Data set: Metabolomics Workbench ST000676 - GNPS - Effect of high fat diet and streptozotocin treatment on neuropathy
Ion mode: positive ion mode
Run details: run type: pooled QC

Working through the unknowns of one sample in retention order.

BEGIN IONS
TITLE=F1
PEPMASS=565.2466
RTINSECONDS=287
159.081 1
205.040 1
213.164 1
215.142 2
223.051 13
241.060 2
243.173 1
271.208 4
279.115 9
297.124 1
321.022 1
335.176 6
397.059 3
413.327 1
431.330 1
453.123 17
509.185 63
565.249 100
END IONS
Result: Tentative composition C29H43O7P2+.
Peaks: 565.249 C29H43O7P2+ precursor | 509.185 C25H35O7P2+ (loss of C4H8) | 453.123 C21H27O7P2+ (loss of C8H16) | 397.059 C17H19O7P2+ (loss of C12H24) | 279.115 C15H20O3P+ | 223.051 C11H12O3P+

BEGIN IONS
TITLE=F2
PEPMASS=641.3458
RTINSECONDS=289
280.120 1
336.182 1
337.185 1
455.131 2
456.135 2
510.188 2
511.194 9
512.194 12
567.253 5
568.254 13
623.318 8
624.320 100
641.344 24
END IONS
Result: Precursor loses NH3 to 624.320. Ranked ion formulas (unconfirmed): C35H49N2O9+ (76% of fragment height). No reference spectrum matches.

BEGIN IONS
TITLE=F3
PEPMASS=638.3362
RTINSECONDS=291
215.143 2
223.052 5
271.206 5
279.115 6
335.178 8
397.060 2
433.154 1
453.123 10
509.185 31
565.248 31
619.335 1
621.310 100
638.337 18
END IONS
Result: Tentative composition C33H54NO7P2+.
Peaks: 638.337 C33H54NO7P2+ precursor | 621.310 C33H51O7P2+ (loss of NH3) | 565.248 C29H43O7P2+ (loss of C4H11N) | 509.185 C25H35O7P2+ (loss of C8H19N) | 453.123 C21H27O7P2+ (loss of C12H27N) | 279.115 C15H20O3P+ | 271.206 C19H27O+ | 223.052 C11H12O3P+
Possible structures for C33H50O7P2 [M+NH4]+ (probability): CC(C)(C)c1ccc(OP2OCC3(CO2)COP(=O)(Oc2ccc(C(C)(C)C)cc2C(C)(C)C)OC3)c(C(C)(C)C)c1 (39%) | none of these (61%)

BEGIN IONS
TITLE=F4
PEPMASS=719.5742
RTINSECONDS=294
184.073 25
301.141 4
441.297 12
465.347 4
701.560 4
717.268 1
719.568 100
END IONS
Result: Ion C39H80N2O7P+, likely [M+H]+ of C39H79N2O7P; structure open. A better scan would help confirm this.
Peaks: 719.568 C39H80N2O7P+ precursor | 701.560 C39H78N2O6P+ (loss of H2O) | 465.347 C23H50N2O5P+ | 441.297 C21H46O7P+ | 301.141 C11H26O7P+ | 184.073 C5H15NO4P+

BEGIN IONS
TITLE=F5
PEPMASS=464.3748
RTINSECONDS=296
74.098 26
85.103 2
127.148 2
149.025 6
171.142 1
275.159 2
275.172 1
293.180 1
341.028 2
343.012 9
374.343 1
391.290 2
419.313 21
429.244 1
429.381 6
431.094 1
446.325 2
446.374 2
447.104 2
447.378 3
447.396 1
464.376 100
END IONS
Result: Tentative composition C28H50NO4+. A better scan would help confirm this.

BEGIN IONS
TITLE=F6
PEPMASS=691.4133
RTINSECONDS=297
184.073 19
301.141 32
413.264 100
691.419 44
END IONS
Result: Tentative composition C40H60NaO8+. A better scan would help confirm this.
Peaks: 691.419 C40H60NaO8+ precursor | 413.264 C24H38NaO4+ | 301.141 C16H22NaO4+ | 184.073 C9H12O4+•

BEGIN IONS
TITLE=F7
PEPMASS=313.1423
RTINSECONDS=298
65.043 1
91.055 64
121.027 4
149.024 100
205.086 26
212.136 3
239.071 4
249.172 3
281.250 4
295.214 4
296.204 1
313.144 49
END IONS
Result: Likely Benzyl butyl phthalate, CCCCOC(=O)c1ccccc1C(=O)OCc1ccccc1 or a close isomer (C19H20O4, [M+H]+). Class: Benzene and substituted derivatives.
Peaks: 313.144 C19H21O4+ precursor | 239.071 C15H11O3+ (loss of C4H10O) | 205.086 C12H13O3+ (loss of C7H8O) | 149.024 C8H5O3+ (loss of C11H16O) | 91.055 C7H7+
Possible structures for C19H20O4 [M+H]+ (probability): Benzyl butyl phthalate, CCCCOC(=O)c1ccccc1C(=O)OCc1ccccc1 (45%) | none of these (55%)

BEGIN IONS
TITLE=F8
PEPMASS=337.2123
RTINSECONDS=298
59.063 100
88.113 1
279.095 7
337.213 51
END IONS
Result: Tentative composition C18H29N2O4+. Some main peaks are unassigned, so the spectrum may be mixed.

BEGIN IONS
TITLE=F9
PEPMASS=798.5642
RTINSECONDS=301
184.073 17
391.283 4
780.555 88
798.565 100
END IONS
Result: Ion C44H81NO9P+, likely [M+H]+ of C44H80NO9P; structure open. Class: Glycerophospholipids.
Peaks: 798.565 C44H81NO9P+ precursor | 780.555 C44H79NO8P+ (loss of H2O) | 391.283 C24H39O4+ | 184.073 C5H15NO4P+

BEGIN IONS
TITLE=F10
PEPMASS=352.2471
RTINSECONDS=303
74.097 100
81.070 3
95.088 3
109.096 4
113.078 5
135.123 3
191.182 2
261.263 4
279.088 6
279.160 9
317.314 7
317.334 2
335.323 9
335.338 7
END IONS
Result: The ion is C20H34NO4+. A better scan would help confirm this.

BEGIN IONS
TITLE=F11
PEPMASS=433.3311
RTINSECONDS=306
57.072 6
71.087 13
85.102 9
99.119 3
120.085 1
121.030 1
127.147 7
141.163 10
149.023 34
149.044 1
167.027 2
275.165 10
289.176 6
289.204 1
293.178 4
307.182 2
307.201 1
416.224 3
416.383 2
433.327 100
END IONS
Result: By mass alone: 141.163 C10H21+, 85.102 C6H13+. No formula scored well. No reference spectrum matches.

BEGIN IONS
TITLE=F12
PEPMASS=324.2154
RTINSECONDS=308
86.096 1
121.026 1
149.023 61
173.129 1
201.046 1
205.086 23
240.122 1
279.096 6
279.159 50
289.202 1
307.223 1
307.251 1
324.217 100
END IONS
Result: Ranked ion formulas (unconfirmed): C18H30NO4+ (57% of fragment height). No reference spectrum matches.

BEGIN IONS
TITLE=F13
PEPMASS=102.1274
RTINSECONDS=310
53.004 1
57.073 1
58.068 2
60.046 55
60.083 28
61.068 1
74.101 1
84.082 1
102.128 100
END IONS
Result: Tentative composition C6H16N+.

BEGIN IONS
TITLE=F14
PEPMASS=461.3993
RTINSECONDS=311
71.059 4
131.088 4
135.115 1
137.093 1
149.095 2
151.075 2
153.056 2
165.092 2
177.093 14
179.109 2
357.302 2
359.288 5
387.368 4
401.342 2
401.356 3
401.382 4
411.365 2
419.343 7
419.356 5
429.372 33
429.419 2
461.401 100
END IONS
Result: Tentative composition C30H53O3+. A better scan would help confirm this.

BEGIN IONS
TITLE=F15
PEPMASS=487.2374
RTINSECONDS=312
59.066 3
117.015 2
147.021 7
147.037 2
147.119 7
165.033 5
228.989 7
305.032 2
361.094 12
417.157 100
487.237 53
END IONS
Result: Ion C24H41O6P2+, likely [M+H]+ of C24H40O6P2; structure open.
Peaks: 487.237 C24H41O6P2+ precursor | 417.157 C19H31O6P2+ (loss of C5H10) | 147.021 C5H8O3P+
Possible structures for C24H40O6P2 [M+H]+ (probability): CC(C)(C)COP1OCC2(CO1)COP(Oc1ccc(C(C)(C)C)cc1C(C)(C)C)OC2 (in silico) (20%) | none of these (80%)

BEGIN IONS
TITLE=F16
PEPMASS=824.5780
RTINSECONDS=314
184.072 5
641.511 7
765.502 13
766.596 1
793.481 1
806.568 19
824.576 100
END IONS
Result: A weak lead: PC 38:5;O, C46H82NO9P, [M+H]+.
Peaks: 824.576 C46H83NO9P+ precursor | 806.568 C46H81NO8P+ (loss of H2O)

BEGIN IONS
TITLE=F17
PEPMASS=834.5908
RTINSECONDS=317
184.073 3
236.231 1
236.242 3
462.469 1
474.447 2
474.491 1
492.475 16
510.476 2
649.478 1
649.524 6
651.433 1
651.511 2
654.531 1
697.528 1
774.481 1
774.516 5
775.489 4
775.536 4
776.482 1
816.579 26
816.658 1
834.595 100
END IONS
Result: A weak lead: Hex2Cer 32:1;O2, C44H83NO13, [M+H]+. A better scan would help confirm this.
Peaks: 834.595 C44H84NO13+ precursor | 816.579 C44H82NO12+ (loss of H2O) | 774.516 C41H74O13+• | 649.524 C36H73O9+ (loss of C8H11NO4) | 184.073 C9H12O4+•

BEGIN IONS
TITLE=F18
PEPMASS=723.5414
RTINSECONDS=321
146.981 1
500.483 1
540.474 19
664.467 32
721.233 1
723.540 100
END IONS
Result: A weak lead: SM 34:2;O2, C39H77N2O6P, [M+Na]+.
Peaks: 723.540 C39H77N2NaO6P+ precursor | 664.467 C36H68NNaO6P+ (loss of C3H9N) | 540.474 C34H63NNaO2+ (loss of C5H14NO4P)

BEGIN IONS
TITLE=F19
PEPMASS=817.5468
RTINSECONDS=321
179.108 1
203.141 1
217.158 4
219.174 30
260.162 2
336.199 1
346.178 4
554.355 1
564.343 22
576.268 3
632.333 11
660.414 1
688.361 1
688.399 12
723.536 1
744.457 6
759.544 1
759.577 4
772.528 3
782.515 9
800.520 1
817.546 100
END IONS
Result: Ion C48H73N4O7+, likely [M+NH4]+ of C48H69N3O7; structure open. Class: Benzene and substituted derivatives.
Peaks: 817.546 C48H73N4O7+ precursor | 782.515 C48H68N3O6+ (loss of H2O + NH3) | 772.528 C47H70N3O6+ (loss of CH3NO) | 744.457 C44H62N3O7+ (loss of C4H11N) | 688.399 C40H54N3O7+ (loss of C8H19N) | 632.333 C36H46N3O7+ (loss of C12H27N) | 576.268 C32H38N3O7+ | 564.343 C33H46N3O5+ | 219.174 C15H23O+ | 217.158 C15H21O+
Possible structures for C48H69N3O7 [M+NH4]+ (probability): CC(C)(C)c1cc(Cn2c(=O)n(Cc3cc(C(C)(C)C)c(O)c(C(C)(C)C)c3)c(=O)n(C(O)c3cc(C(C)(C)C)c(O)c(C(C)(C)C)c3)c2=O)cc(C(C)(C)C)c1O (in silico) (12%) | CC(C)(C)c1cc(Cn2c(=O)n(Cc3cc(C(C)(C)C)c(O)c(C(C)(C)C)c3)c(=O)n(Cc3cc(C(C)(C)C)c(O)c(C(C)(C)CO)c3)c2=O)cc(C(C)(C)C)c1O (in silico) (4%) | none of these (84%)

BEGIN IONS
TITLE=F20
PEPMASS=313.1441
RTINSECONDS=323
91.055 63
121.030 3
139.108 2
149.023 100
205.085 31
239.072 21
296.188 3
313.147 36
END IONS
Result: Likely Benzyl butyl phthalate, CCCCOC(=O)c1ccccc1C(=O)OCc1ccccc1 or a close isomer (C19H20O4, [M+H]+). Class: Benzene and substituted derivatives.
Peaks: 313.147 C19H21O4+ precursor | 205.085 C12H13O3+ (loss of C7H8O) | 149.023 C8H5O3+ (loss of C11H16O) | 91.055 C7H7+
Possible structures for C19H20O4 [M+H]+ (probability): Benzyl butyl phthalate, CCCCOC(=O)c1ccccc1C(=O)OCc1ccccc1 (45%) | none of these (55%)

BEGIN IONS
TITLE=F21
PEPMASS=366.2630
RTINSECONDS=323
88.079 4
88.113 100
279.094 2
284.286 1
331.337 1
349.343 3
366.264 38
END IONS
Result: Tentative composition C21H36NO4+.
Peaks: 366.264 C21H36NO4+ precursor | 88.113 C5H14N+

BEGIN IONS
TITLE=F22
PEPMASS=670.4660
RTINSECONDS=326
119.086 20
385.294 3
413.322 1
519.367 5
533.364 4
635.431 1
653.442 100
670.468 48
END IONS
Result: Ion C40H64NO7+, likely [M+NH4]+ of C40H60O7; structure open.
Peaks: 670.468 C40H64NO7+ precursor | 653.442 C40H61O7+ (loss of NH3) | 519.367 C31H51O6+ (loss of C9H13NO) | 119.086 C9H11+
Possible structures for C40H60O7 [M+NH4]+ (probability): CCCCCCCCCCCCCCCCCC(=O)OCC(O)C1OC(c2ccc(C)cc2)OC2COC(c3ccc(C)cc3)OC21 (30%) | CCCCCCCCCCCCCCCCCC(=O)OCC(O)C1OC(c2ccc(C)c(C)c2)OC2COC(c3ccccc3)OC21 (in silico) (3%) | CCCCCCCCCCCCCCCC(=O)OCC(O)C1OC(c2ccc(CC)cc2)OC2COC(c3ccc(CC)cc3)OC21 (in silico) (3%) | none of these (64%)
